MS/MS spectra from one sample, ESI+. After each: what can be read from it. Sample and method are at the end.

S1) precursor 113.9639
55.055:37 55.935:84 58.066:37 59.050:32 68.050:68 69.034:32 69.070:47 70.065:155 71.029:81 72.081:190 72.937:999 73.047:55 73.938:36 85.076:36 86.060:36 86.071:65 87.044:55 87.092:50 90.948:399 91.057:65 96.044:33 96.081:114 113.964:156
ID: Reads as iron adduct ion (FeC2H4NO+). (p = 0.97). tR 105 s.

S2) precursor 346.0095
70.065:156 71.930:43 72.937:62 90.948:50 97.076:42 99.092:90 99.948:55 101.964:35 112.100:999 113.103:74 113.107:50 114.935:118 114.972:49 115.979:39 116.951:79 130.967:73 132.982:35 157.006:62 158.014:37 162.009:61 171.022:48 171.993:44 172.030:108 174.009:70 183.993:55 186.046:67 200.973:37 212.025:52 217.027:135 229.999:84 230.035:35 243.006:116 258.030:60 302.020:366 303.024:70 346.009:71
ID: Precursor loses CO2 to 302.020. Fragments with one fitting formula: 99.092 C5H11N2+, 70.065 C4H8N+. Possible markers: 70.065 (proline immonium). tR 104 s.

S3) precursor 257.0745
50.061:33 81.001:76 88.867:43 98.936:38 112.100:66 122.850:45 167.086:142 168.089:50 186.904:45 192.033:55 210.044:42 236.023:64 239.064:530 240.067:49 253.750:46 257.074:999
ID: C14H13N2OS+; most likely C14H12N2OS as [M+H]+. No structure assigned. This scan alone may not settle the call. (p = 0.72). tR 104 s.
Assigned peaks: 257.074 precursor | 239.064 C14H11N2S+ (H2O lost) | 167.086 C13H11+ (CH2N2OS lost)

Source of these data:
Organism: Homo sapiens
Acquired on: Q Exactive
Study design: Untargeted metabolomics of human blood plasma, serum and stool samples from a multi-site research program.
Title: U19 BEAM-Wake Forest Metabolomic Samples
Tags: Serum, Plasma, Fecal
MassIVE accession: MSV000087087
